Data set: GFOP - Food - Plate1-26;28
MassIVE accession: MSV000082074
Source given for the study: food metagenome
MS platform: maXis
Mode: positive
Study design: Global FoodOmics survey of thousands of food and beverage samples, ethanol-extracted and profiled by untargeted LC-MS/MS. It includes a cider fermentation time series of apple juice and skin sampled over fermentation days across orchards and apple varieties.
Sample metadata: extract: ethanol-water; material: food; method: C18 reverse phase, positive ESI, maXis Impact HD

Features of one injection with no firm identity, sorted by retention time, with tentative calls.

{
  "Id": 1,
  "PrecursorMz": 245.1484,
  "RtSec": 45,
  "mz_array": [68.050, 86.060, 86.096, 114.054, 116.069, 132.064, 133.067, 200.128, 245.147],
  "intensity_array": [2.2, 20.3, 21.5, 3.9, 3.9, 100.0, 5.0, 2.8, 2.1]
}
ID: Tentatively CC(C)CC(N)C(=O)N1CC(O)CC1C(=O)O or a related isomer (C11H20N2O4, [M+H]+).
Assigned peaks: m/z 245.147 precursor; m/z 132.064 C5H10NO3+; m/z 86.096 C5H12N+; m/z 86.060 C4H8NO+
Structure candidates for C11H20N2O4 [M+H]+, most likely first: CC(C)CC(N)C(=O)N1CC(O)CC1C(=O)O, p=70%; isoleucyl-hydroxyproline, CCC(C)C(N)C(=O)N1CC(O)CC1C(=O)O, p=13%; something else, p=17%

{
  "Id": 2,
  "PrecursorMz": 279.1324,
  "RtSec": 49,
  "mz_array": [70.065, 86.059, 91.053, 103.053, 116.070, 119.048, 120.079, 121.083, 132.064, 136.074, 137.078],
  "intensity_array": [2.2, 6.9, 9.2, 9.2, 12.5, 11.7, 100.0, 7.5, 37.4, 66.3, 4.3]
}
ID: Tentatively tyrosyl-proline, NC(Cc1ccc(O)cc1)C(=O)N1CCCC1C(=O)O or a related isomer (C14H18N2O4, [M+H]+). Class: Carboxylic acids and derivatives.
Assigned peaks: m/z 136.074 C8H10NO+; m/z 132.064 C5H10NO3+; m/z 120.079 C8H10N+; m/z 119.048 C8H7O+; m/z 116.070 C5H10NO2+; m/z 103.053 C8H7+; m/z 91.053 C7H7+; m/z 86.059 C4H8NO+
Structure candidates for C14H18N2O4 [M+H]+, most likely first: tyrosyl-proline, NC(Cc1ccc(O)cc1)C(=O)N1CCCC1C(=O)O, p=67%; NC(Cc1ccccc1)C(=O)N1CC(O)CC1C(=O)O, p=4%; something else, p=29%

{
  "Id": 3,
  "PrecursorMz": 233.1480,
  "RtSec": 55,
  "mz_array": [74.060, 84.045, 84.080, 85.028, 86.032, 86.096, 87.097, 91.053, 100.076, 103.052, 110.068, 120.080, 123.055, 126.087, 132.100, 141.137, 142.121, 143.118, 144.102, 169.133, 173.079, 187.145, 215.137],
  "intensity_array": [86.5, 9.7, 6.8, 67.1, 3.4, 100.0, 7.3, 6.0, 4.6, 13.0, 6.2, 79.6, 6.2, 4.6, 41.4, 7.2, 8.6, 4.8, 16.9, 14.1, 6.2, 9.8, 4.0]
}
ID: Tentatively Threonylleucine, CC(C)CC(NC(=O)C(N)C(C)O)C(=O)O or a related isomer (C10H20N2O4, [M+H]+).
Assigned peaks: m/z 173.079 C8H13O4+; m/z 169.133 C9H17N2O+; m/z 144.102 C7H14NO2+; m/z 143.118 C7H15N2O+; m/z 142.121 C8H16NO+; m/z 141.137 C8H17N2+; m/z 132.100 C6H14NO2+; m/z 123.055 C6H7N2O+; m/z 120.080 C8H10N+; m/z 103.052 C8H7+; m/z 91.053 C7H7+; m/z 86.096 C5H12N+; m/z 85.028 C4H5O2+; m/z 84.080 C5H10N+; m/z 84.045 C4H6NO+; m/z 74.060 C3H8NO+
Structure candidates for C10H20N2O4 [M+H]+, most likely first: Threonylleucine, CC(C)CC(NC(=O)C(N)C(C)O)C(=O)O, p=49%; Thr-Ile, CCC(C)C(NC(=O)C(N)C(C)O)C(=O)O, p=7%; something else, p=44%

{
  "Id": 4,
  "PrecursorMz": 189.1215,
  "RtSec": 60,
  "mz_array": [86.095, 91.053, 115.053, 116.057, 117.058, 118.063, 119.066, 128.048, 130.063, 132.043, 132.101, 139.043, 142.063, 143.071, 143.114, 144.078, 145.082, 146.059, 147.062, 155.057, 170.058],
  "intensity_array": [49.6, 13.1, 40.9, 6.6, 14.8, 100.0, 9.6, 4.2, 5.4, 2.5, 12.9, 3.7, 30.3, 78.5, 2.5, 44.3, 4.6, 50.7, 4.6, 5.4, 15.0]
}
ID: Likely formula C8H16N2O3 ([M+H]+, ion C8H17N2O3+).
Assigned peaks: m/z 132.101 C6H14NO2+; m/z 118.063 C8H8N+; m/z 91.053 C7H7+; m/z 86.095 C5H12N+
Structure candidates for C8H16N2O3 [M+H]+, most likely first: Gly-Leu, CC(C)CC(NC(=O)CN)C(=O)O, p=24%; Gly-Ile, CCC(C)C(NC(=O)CN)C(=O)O, p=8%; something else, p=68%

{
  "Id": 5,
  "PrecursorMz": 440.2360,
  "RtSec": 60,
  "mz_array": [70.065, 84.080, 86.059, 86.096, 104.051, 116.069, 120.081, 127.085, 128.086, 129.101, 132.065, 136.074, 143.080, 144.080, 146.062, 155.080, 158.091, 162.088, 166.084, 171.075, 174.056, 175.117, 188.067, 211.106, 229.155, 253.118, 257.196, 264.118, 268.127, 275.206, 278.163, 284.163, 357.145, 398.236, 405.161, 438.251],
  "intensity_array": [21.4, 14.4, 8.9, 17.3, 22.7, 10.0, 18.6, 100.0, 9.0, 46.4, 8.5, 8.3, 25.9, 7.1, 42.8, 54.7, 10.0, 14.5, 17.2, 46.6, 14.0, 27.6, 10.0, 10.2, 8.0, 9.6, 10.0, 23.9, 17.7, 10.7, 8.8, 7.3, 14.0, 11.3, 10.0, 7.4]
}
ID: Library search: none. No confident formula. Low-mass fragments fit 144.080 C10H10N+, 116.069 C5H10NO2+, 86.096 C5H12N+, 86.059 C4H8NO+, 84.080 C5H10N+, 70.065 C4H8N+. Possible markers: 86.096 (leucine or isoleucine immonium), 70.065 (proline immonium).

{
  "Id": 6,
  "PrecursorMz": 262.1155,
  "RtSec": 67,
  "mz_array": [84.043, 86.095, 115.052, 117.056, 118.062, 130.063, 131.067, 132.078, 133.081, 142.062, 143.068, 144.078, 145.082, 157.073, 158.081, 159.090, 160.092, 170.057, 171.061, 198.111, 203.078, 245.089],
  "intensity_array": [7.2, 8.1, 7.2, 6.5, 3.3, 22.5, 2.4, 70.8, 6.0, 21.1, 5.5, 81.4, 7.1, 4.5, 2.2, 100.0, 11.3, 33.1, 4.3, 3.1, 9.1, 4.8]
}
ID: [M+H]+ of C13H15N3O3; probably Trp-gly, NC(Cc1c[nH]c2ccccc12)C(=O)NCC(=O)O or a near isomer.
Assigned peaks: m/z 245.089 C13H13N2O3+; m/z 203.078 C11H11N2O2+; m/z 170.057 C11H8NO+; m/z 159.090 C10H11N2+; m/z 144.078 C10H10N+; m/z 132.078 C9H10N+; m/z 130.063 C9H8N+; m/z 115.052 C9H7+; m/z 86.095 C5H12N+; m/z 84.043 C4H6NO+
Structure candidates for C13H15N3O3 [M+H]+, most likely first: Trp-gly, NC(Cc1c[nH]c2ccccc12)C(=O)NCC(=O)O, p=88%; something else, p=12%

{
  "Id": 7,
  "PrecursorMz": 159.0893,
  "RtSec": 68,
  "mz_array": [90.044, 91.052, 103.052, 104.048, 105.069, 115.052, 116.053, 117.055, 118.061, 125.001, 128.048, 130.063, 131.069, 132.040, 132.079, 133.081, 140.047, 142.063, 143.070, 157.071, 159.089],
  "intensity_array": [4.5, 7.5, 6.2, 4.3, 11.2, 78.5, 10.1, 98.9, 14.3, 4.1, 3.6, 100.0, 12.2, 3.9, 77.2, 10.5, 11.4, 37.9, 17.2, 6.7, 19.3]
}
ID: Likely formula C10H10N2 ([M+H]+, ion C10H11N2+).
Assigned peaks: m/z 159.089 precursor; m/z 142.063 C10H8N+; m/z 132.079 C9H10N+; m/z 130.063 C9H8N+; m/z 115.052 C9H7+; m/z 105.069 C8H9+; m/z 104.048 C7H6N+; m/z 103.052 C8H7+; m/z 91.052 C7H7+

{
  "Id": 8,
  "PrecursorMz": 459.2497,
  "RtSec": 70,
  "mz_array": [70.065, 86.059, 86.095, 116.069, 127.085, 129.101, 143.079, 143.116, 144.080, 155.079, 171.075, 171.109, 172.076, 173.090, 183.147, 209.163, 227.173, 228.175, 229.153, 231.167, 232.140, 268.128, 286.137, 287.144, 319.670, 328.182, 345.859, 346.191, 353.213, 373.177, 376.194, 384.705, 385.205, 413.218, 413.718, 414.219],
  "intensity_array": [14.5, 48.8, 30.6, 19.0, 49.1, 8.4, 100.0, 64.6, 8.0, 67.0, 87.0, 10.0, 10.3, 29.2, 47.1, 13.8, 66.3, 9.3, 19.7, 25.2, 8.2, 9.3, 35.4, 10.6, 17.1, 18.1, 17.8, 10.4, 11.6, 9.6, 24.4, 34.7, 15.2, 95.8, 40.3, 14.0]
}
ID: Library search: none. No confident formula. Low-mass fragments fit 116.069 C5H10NO2+, 86.095 C5H12N+, 86.059 C4H8NO+, 70.065 C4H8N+. Possible markers: 86.095 (leucine or isoleucine immonium).

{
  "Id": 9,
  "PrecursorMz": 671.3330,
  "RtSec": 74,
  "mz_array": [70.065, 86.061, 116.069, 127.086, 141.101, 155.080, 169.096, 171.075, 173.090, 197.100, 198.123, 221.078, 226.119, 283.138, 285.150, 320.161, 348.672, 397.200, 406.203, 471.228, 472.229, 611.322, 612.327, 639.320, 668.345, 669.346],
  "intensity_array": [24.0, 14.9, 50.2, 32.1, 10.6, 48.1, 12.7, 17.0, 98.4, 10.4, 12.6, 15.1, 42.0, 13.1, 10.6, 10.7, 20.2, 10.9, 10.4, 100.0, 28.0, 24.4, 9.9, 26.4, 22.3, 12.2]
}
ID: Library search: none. No confident formula. Low-mass fragments fit 116.069 C5H10NO2+, 86.061 C4H8NO+, 70.065 C4H8N+. Possible markers: 70.065 (proline immonium).

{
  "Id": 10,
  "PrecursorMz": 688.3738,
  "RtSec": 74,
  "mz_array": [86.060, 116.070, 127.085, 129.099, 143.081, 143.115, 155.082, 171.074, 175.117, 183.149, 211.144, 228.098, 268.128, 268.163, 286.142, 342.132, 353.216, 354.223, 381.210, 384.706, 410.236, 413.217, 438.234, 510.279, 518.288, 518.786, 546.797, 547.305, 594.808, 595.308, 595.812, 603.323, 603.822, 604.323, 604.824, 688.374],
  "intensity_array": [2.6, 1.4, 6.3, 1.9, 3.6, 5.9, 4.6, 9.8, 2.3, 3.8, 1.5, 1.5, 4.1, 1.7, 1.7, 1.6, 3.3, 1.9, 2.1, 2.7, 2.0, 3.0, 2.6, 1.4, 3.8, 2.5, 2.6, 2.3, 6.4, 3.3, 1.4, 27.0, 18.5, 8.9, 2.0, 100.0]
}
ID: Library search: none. No confident formula. Low-mass fragments fit 116.070 C5H10NO2+, 86.060 C4H8NO+.

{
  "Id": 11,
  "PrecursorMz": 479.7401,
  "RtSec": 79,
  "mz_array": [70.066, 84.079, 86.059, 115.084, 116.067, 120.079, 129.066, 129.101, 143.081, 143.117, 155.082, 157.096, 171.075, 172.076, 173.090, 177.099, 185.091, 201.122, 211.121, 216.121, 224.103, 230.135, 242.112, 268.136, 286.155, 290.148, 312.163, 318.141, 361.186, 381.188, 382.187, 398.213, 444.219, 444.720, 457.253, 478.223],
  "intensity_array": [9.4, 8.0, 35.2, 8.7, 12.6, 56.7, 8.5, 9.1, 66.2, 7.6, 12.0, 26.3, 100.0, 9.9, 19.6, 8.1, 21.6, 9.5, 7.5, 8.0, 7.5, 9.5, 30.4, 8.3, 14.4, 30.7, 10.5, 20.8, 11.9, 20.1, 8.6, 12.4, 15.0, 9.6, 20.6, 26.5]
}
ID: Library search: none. No confident formula. Low-mass fragments fit 86.059 C4H8NO+, 84.079 C5H10N+, 70.066 C4H8N+.

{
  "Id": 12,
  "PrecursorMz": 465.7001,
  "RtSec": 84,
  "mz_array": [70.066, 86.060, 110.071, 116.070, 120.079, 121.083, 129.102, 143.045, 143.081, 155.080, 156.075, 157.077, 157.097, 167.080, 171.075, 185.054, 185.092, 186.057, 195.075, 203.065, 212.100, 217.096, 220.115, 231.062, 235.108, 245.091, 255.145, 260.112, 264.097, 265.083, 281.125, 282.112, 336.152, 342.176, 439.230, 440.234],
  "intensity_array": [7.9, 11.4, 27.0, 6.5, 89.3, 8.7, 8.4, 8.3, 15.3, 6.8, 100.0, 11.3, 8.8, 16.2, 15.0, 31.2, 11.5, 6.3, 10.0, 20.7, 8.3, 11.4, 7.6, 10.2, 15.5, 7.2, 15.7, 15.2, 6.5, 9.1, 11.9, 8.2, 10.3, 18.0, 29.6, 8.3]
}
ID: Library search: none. No confident formula. Low-mass fragments fit 116.070 C5H10NO2+, 86.060 C4H8NO+, 70.066 C4H8N+.

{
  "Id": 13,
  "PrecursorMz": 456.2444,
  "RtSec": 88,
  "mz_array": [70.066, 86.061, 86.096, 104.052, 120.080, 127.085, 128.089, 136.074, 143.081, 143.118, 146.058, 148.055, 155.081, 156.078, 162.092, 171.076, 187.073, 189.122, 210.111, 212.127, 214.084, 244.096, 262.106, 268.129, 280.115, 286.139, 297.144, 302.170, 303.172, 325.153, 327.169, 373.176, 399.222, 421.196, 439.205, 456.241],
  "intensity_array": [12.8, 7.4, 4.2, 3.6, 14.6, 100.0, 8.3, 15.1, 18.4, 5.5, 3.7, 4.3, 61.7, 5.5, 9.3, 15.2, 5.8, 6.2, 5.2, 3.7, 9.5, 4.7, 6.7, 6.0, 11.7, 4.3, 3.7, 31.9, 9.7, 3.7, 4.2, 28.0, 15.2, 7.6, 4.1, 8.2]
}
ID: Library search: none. No confident formula. Low-mass fragments fit 120.080 C8H10N+, 70.066 C4H8N+.

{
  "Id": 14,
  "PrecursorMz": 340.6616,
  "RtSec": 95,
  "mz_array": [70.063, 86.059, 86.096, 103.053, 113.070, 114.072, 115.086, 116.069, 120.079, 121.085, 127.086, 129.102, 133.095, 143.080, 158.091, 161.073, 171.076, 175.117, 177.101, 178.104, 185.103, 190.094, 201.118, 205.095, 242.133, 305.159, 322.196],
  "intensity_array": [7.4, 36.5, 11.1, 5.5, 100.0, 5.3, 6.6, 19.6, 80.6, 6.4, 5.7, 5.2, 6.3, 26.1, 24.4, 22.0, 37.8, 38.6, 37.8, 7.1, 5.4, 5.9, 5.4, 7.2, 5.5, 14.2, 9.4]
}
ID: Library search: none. No confident formula. Low-mass fragments fit 133.095 C5H13N2O2+, 116.069 C5H10NO2+, 115.086 C5H11N2O+, 86.096 C5H12N+, 86.059 C4H8NO+, 70.063 C4H8N+.

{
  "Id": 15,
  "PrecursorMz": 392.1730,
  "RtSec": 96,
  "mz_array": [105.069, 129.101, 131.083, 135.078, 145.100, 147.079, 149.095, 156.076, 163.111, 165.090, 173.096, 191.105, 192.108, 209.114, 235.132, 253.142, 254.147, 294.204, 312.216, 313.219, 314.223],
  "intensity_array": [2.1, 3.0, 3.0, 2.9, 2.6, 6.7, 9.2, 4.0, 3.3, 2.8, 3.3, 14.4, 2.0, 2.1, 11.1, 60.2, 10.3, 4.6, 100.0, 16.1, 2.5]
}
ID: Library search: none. Ranked ion formulas (unconfirmed): C17H30NO7S+, score 0.27. Neutral losses: SO3 to 312.216.

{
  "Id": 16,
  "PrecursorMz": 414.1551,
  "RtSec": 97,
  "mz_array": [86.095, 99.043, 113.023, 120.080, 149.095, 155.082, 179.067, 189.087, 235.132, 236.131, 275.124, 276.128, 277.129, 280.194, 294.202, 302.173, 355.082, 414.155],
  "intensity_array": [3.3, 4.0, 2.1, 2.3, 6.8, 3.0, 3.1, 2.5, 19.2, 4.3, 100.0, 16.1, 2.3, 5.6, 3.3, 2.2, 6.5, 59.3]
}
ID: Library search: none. Ranked ion formulas (unconfirmed): C17H29NNaO7S+, score 0.09.
